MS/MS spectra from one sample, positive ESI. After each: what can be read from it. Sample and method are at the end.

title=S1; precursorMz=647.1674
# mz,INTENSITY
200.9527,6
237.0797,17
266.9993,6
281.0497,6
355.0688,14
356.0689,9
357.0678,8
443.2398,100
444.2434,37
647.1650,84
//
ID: Likely siloxane background ion. A better scan would help confirm this. (p = 0.92). Retention time: 763 s.

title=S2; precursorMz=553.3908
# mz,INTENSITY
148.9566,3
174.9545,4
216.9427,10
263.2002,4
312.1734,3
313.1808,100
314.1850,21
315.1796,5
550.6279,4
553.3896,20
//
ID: Ion formula probably C30H58NaO5S+. (p = 0.71). Retention time: 849 s.
Possible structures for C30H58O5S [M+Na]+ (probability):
- Didodecyl 3,3'-sulphinylbispropionate, CCCCCCCCCCCCOC(=O)CC[S+]([O-])CCC(=O)OCCCCCCCCCCCC: 0.37
- other: 0.63

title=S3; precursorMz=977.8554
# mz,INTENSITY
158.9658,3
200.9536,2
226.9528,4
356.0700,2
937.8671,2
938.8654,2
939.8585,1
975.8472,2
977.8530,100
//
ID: Likely siloxane background ion. A better scan would help confirm this. (p = 0.93). Retention time: 843 s.

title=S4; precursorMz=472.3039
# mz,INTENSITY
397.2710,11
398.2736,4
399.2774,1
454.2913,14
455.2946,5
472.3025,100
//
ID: Tentatively glycodeoxycholic acid, CC(CCC(=O)NCC(=O)O)C1CCC2C3CCC4CC(O)CCC4(C)C3CC(O)C12C (C26H43NO5, [M+Na]+). Class: Steroids and steroid derivatives. (p = 0.68). Retention time: 644 s.
Peak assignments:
- m/z 397.2710 C24H38NaO3+ loss of C2H5NO2
- m/z 454.2913 C26H41NNaO4+ loss of H2O
- m/z 472.3025 C26H43NNaO5+ (precursor)
Possible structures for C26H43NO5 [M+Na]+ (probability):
- glycodeoxycholic acid, CC(CCC(=O)NCC(=O)O)C1CCC2C3CCC4CC(O)CCC4(C)C3CC(O)C12C: 0.68
- Glycoursodeoxycholic acid, CC(CCC(=O)NCC(=O)O)C1CCC2C3C(O)CC4CC(O)CCC4(C)C3CCC12C: 0.04
- Glycohyodeoxycholic acid, CC(CCC(=O)NCC(=O)O)C1CCC2C3CC(O)C4CC(O)CCC4(C)C3CCC12C: 0.04
- other: 0.24

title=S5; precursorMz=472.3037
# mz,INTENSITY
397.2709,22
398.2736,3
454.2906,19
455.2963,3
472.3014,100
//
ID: Tentatively glycodeoxycholic acid, CC(CCC(=O)NCC(=O)O)C1CCC2C3CCC4CC(O)CCC4(C)C3CC(O)C12C (C26H43NO5, [M+Na]+). Class: Steroids and steroid derivatives. (p = 0.68). Retention time: 650 s.
Peak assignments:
- m/z 397.2709 C24H38NaO3+ loss of C2H5NO2
- m/z 454.2906 C26H41NNaO4+ loss of H2O
- m/z 472.3014 C26H43NNaO5+ (precursor)
Possible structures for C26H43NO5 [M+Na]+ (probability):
- glycodeoxycholic acid, CC(CCC(=O)NCC(=O)O)C1CCC2C3CCC4CC(O)CCC4(C)C3CC(O)C12C: 0.68
- Glycoursodeoxycholic acid, CC(CCC(=O)NCC(=O)O)C1CCC2C3C(O)CC4CC(O)CCC4(C)C3CCC12C: 0.04
- Glycohyodeoxycholic acid, CC(CCC(=O)NCC(=O)O)C1CCC2C3CC(O)C4CC(O)CCC4(C)C3CCC12C: 0.04
- other: 0.24

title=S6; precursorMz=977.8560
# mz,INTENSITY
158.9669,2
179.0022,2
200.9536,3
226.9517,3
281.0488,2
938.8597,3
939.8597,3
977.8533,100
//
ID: Likely siloxane background ion. A better scan would help confirm this. (p = 0.93). Retention time: 840 s.

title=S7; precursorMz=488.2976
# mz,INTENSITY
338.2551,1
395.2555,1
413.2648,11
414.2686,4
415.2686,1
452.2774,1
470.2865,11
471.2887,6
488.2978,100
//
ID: Likely glycocholic acid, CC(CCC(=O)NCC(=O)O)C1CCC2C3C(O)CC4CC(O)CCC4(C)C3CC(O)C12C or a close isomer (C26H43NO6, [M+Na]+). Class: Steroids and steroid derivatives. (p = 0.81). Retention time: 589 s.
Peak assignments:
- m/z 338.2551 C16H36NO6+ loss of C10H7Na
- m/z 413.2648 C24H38NaO4+ loss of C2H5NO2
- m/z 470.2865 C26H41NNaO5+ loss of H2O
- m/z 488.2978 C26H43NNaO6+ (precursor)
Possible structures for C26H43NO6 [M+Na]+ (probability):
- glycocholic acid, CC(CCC(=O)NCC(=O)O)C1CCC2C3C(O)CC4CC(O)CCC4(C)C3CC(O)C12C: 0.39
- CC(CCC(=O)NCC(=O)O)C1CCC2C3CC(O)C4CC(O)CCC4(C)C3CC(O)C12C: 0.11
- CC(CCC(=O)NCC(=O)O)C1CCC2C3(O)CCC4CC(O)CCC4(C)C3CC(O)C12C: 0.05
- other: 0.45

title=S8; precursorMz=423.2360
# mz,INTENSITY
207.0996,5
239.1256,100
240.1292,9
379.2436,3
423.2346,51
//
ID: Tentatively Bonactin, CCC(O)CC1CCC(C(C)C(=O)OC(C)CC2CCC(C(C)C(=O)O)O2)O1 (C21H36O7, [M+Na]+). Class: Carboxylic acids and derivatives. (p = 0.60). Retention time: 561 s.
Peak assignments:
- m/z 207.0996 C10H16NaO3+
- m/z 239.1256 C11H20NaO4+ loss of C10H16O3
- m/z 423.2346 C21H36NaO7+ (precursor)
Possible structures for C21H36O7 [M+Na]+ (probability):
- Bonactin, CCC(O)CC1CCC(C(C)C(=O)OC(C)CC2CCC(C(C)C(=O)O)O2)O1: 0.60
- homononactyl nonactate, CCC(CC1CCC(C(C)C(=O)O)O1)OC(=O)C(C)C1CCC(CC(C)O)O1: 0.12
- Feigrisolide C, CCC(O)CC1CCC(O)C(C)C(=O)OC(C)CC2CCC(O2)C(C)C(=O)O1: 0.05
- COC(=O)C(C)C1CCC(CC(C)OC(=O)C(C)C2CCC(CC(C)O)O2)O1 (in silico): 0.03
- other: 0.20

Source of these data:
Organism or sample type: Streptomyces
MS platform: Bruker maXis ESI Quadrupole TOF
Sample: medium: YPM agar; extract: methanol, solid phase extraction; material: agar culture extract
Accession: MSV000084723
